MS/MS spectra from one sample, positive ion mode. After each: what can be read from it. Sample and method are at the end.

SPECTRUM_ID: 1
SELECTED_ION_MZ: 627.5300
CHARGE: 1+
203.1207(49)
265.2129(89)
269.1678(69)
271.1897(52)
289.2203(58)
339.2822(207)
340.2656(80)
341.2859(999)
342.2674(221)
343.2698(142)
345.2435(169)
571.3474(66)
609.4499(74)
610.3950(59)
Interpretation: Ion formula C41H71O4+; adduct and structure open. This scan alone may not settle the call. Observed at 25.6 min.

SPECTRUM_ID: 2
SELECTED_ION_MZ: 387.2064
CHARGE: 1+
275.0822(227) = C16H16ClO2+
331.1448(790) = C20H24ClO2+ loss of C4H8
387.2068(999) = C24H32ClO2+ precursor
Interpretation: C24H32ClO2+; most likely C24H31ClO2 as [M+H]+. No structure assigned. This scan alone may not settle the call. Observed at 25.7 min.
Possible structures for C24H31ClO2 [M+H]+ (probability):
CC(C)(C)C1=CC(=C2C=C(C(C)(C)C)C(=O)C(C(C)(C)C)=C2)C=C(Cl)C1=O: 31%
other: 69%

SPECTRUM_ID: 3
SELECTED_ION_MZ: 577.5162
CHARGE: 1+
135.0233(67)
137.0440(63)
149.0518(73)
151.0871(67)
165.1038(72)
221.1669(62)
239.1752(554)
247.2054(223) = C17H27O+
265.2141(999) = C17H29O2+
321.2538(374)
503.4945(208)
521.3811(72)
559.5612(85)
560.3327(71)
Interpretation: C37H69O4+; most likely C37H70O5 as [M+H-H2O]+. No structure assigned. Class: Glycerolipids. This scan alone may not settle the call. Observed at 25.7 min.

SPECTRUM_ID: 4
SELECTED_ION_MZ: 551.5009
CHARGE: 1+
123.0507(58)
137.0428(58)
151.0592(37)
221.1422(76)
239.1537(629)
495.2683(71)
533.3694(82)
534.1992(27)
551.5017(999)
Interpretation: Ion formula C35H67O4+; adduct and structure open. This scan alone may not settle the call. Observed at 25.8 min.

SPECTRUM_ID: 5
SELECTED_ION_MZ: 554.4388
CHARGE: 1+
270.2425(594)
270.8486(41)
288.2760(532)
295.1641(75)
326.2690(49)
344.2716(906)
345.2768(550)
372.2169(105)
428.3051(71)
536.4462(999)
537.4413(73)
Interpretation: Best ion formula, uncertain: C32H60NO6+. This scan alone may not settle the call. Some main peaks are unassigned, so the spectrum may be mixed. Observed at 25.8 min.

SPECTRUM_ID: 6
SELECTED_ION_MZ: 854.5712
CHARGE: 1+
184.0023(207)
526.3796(83)
544.3574(999) = C25H55NO9P+
577.5543(94) = C38H73O3+
655.6075(387)
669.6639(84)
794.6819(44)
818.7679(103)
819.7516(70)
836.5834(321)
837.5311(166)
854.5679(60) = C43H85NO13P+ precursor
Interpretation: Best ion formula, uncertain: C43H85NO13P+. This scan alone may not settle the call. Observed at 25.8 min.

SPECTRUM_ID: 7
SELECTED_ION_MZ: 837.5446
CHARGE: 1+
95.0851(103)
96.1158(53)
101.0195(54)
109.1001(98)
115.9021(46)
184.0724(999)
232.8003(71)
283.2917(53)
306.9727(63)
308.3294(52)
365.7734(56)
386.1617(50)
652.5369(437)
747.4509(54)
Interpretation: By mass alone: 109.1001 C8H13+, 95.0851 C7H11+. Observed at 25.8 min.

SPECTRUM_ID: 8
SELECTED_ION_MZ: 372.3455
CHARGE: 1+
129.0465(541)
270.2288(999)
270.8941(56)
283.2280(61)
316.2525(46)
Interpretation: Best ion formula, uncertain: C22H46NO3+. This scan alone may not settle the call. Some main peaks are unassigned, so the spectrum may be mixed. Observed at 25.9 min.

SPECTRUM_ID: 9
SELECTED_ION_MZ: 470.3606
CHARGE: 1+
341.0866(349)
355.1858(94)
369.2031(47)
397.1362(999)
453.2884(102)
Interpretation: Ion formula C30H48NO3+; adduct and structure open. This scan alone may not settle the call. Some main peaks are unassigned, so the spectrum may be mixed. Observed at 25.9 min.

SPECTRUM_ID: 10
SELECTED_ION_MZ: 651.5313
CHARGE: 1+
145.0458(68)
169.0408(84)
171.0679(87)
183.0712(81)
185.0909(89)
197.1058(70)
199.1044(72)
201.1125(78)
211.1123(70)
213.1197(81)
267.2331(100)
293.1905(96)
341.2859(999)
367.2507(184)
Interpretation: Ion formula C43H71O4+; adduct and structure open. This scan alone may not settle the call. Observed at 25.9 min.

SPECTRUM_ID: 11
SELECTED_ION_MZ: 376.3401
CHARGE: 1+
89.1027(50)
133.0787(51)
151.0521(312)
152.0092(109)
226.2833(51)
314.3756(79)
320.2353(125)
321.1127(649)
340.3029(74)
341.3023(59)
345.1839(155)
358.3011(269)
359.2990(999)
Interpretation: Best ion formula, uncertain: C21H46NO4+. This scan alone may not settle the call. Some main peaks are unassigned, so the spectrum may be mixed. Observed at 25.9 min.

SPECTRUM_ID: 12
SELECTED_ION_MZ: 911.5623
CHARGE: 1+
341.2430(115) = C16H38O5P+
367.2421(126) = C28H31+
651.5429(999) = C40H76O4P+
669.5546(46) = C40H78O5P+
Interpretation: A weak lead: PI 40:6, C49H83O13P, [M+H]+. This scan alone may not settle the call. Observed at 26.0 min.

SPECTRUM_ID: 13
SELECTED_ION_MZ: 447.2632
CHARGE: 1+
95.0489(56) = C6H7O+
151.1113(79) = C10H15O+
159.0201(44) = C6H8O3P+
185.0356(83) = C8H10O3P+
215.0824(74) = C10H16O3P+
235.0511(204) = C12H12O3P+
241.0981(67) = C12H18O3P+
291.1135(858) = C16H20O3P+
329.1653(355)
335.1395(133) = C18H24O4P+
347.1760(999) = C20H28O3P+
385.2278(276)
391.2020(532) = C22H32O4P+ loss of C4H8
403.2384(43) = C24H36O3P+ loss of C2H4O
Interpretation: Best ion formula, uncertain: C26H40O4P+. Observed at 26.0 min.

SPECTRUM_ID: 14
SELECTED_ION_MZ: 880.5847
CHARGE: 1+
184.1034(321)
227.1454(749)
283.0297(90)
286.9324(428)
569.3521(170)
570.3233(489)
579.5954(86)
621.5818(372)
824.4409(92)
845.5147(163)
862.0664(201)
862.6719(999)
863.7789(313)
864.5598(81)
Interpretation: Best ion formula, uncertain: C45H87NO13P+. This scan alone may not settle the call. Observed at 26.0 min.

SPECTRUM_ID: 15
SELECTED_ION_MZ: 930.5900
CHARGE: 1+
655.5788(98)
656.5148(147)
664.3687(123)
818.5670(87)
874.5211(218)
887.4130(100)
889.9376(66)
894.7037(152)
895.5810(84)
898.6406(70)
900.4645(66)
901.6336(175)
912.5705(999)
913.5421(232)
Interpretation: A weak lead: PI 40:6, C49H83O13P, [M+NH4]+. The selected precursor is its M+2 isotope peak. Observed at 26.1 min.

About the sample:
Organism: Homo sapiens
Acquired on: LTQ Orbitrap Velos
Preparation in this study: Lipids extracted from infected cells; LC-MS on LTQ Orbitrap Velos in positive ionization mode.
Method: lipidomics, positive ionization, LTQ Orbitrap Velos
Time: 24 h post-infection
Strain: 2B4
Material: cells
Dose: MOI 5
Treatment: mock infection
Title: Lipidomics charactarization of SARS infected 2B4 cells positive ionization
